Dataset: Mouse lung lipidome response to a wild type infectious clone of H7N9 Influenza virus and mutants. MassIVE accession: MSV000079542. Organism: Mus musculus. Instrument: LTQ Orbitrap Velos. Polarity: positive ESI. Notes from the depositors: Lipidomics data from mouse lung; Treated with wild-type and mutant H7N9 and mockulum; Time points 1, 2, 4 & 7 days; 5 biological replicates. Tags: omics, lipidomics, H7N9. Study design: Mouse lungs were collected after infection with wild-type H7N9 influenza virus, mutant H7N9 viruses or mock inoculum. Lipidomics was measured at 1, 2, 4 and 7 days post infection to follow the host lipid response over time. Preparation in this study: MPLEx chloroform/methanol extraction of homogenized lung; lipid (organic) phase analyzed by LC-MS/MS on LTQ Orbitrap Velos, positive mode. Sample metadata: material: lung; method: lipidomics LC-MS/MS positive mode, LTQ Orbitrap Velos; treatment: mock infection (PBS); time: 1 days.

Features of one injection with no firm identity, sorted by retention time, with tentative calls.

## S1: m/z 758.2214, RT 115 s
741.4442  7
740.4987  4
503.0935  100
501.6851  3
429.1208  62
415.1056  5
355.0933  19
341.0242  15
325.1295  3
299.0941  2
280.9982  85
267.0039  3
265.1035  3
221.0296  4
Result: Reads as siloxane background ion. This scan alone may not settle the call.

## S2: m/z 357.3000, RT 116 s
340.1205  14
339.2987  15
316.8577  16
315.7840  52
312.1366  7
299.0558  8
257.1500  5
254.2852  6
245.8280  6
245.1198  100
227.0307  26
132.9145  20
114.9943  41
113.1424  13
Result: Ion formula probably C21H41O4+. This scan alone may not settle the call. Much of the strong signal is not assigned to this ion.

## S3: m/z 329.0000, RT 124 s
312.0706  4
311.2778  11
287.8816  2
287.1403  2
284.1517  6
283.2743  5
269.1187  5
266.1970  2
252.9397  100 "C8H6KO3S2+ loss of C2H8N2O"
250.9523  59 "C7H4KN2O4S+ loss of C3H10S"
208.9338  2
187.1169  5
177.0572  6 "C7H13O3S+ loss of C3HKN2OS"
175.0473  9
Result: C10H14KN2O4S2+; most likely C10H14N2O4S2 as [M+K]+. No structure assigned. Likely class: Benzene and substituted derivatives. This scan alone may not settle the call.

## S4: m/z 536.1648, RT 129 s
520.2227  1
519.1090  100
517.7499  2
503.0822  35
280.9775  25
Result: Reads as siloxane background ion. This scan alone may not settle the call.

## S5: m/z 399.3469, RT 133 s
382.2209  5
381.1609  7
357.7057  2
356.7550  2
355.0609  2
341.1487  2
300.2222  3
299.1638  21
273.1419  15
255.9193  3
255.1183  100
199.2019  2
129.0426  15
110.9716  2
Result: Ion formula probably C24H47O4+. This scan alone may not settle the call. Much of the strong signal is not assigned to this ion.

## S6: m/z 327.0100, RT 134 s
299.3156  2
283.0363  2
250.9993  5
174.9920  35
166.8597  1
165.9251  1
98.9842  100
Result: Ion formula probably C9H19Cl3O4P+.
Possible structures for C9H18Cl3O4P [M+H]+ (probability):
Tris(2-chloropropyl) phosphate, CC(Cl)COP(=O)(OCC(C)Cl)OCC(C)Cl (39%)
Tris(1-chloro-2-propyl)phosphate, CC(CCl)OP(=O)(OC(C)CCl)OC(C)CCl (17%)
bis(1-chloropropan-2-yl) 2-chloropropyl phosphate, CC(Cl)COP(=O)(OC(C)CCl)OC(C)CCl (6%)
1-chloropropan-2-yl bis(2-chloropropyl) phosphate, CC(Cl)COP(=O)(OCC(C)Cl)OC(C)CCl (4%)
Tris(3-chloropropyl) phosphate, O=P(OCCCCl)(OCCCCl)OCCCCl (4%)
other (30%)

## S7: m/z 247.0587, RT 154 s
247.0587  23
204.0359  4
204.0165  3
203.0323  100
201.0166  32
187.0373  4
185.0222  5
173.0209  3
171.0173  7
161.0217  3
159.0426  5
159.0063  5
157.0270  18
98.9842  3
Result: Mass differences fit C2H6O to 201.0166. Ranked ion formulas (unconfirmed): C7H12N4O4P+ 0.58. The first would be C7H11N4O4P as [M+H]+. If C7H12N4O4P+: fragments: 203.0323 C5H8N4O3P+, 201.0166 C5H6N4O3P+. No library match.

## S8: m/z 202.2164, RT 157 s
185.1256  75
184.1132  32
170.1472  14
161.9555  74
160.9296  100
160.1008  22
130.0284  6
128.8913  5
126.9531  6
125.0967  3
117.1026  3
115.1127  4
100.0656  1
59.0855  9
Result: Ion formula probably C12H28NO+. Much of the strong signal is not assigned to this ion.

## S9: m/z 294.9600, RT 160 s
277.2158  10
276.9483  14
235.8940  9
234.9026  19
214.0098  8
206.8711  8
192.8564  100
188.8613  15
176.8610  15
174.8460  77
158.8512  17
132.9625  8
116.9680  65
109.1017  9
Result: Reads as inorganic or metal-containing ion.

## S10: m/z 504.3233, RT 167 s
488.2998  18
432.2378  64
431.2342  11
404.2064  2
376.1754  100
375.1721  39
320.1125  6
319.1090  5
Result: Ion formula probably C29H47NO4P+. This ion alone may not settle the call. Much of the strong signal is not assigned to this ion.

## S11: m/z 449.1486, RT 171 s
393.0869  100 "C15H23O8P2+ loss of C4H8"
369.1663  2
337.0238  59 "C11H15O8P2+ loss of C8H16"
260.9920  23 "C5H11O8P2+ loss of C14H20"
197.0031  4
193.0254  1
189.1629  2
181.0083  1
163.0156  1
155.0102  6 "C3H8O5P+"
147.1168  8 "C11H15+"
136.9998  3
99.0264  13
98.9841  2
Result: Ion formula probably C19H31O8P2+.
Possible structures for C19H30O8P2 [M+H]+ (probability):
CC(C)(C)c1ccc(OP2(=O)OCC3(COP(=O)(O)OC3)CO2)c(C(C)(C)C)c1 (51%)
other (49%)

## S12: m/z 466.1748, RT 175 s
449.1472  10 "C19H31O8P2+ loss of NH3"
410.1212  4
410.0664  16
409.1088  2
409.0654  2
393.0862  100 "C15H23O8P2+ loss of C4H11N"
354.0034  3
337.0237  37 "C11H15O8P2+ loss of C8H19N"
259.0126  12 "C6H13O7P2+"
214.0553  4
213.0519  9
180.0498  3
179.0458  6 "C6H12O4P+"
99.0267  4
Result: Ion formula probably C19H34NO8P2+. This ion alone may not settle the call.

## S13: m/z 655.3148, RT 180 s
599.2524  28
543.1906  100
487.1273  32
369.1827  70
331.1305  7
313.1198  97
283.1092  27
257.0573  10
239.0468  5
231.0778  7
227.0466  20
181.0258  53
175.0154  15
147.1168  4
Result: Mass differences fit C4H8 to 599.2524. Ranked ion formulas (unconfirmed): C40H44N2NaO5+ 0.13. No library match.

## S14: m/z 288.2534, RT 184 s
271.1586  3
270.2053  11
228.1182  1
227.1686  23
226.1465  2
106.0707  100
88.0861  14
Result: Ion formula probably C16H34NO3+. Much of the strong signal is not assigned to this ion.

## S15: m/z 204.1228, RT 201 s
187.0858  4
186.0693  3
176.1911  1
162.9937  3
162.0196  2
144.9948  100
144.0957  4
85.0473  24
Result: The ion is C9H18NO4+. This scan alone may not settle the call. Much of the strong signal is not assigned to this ion.
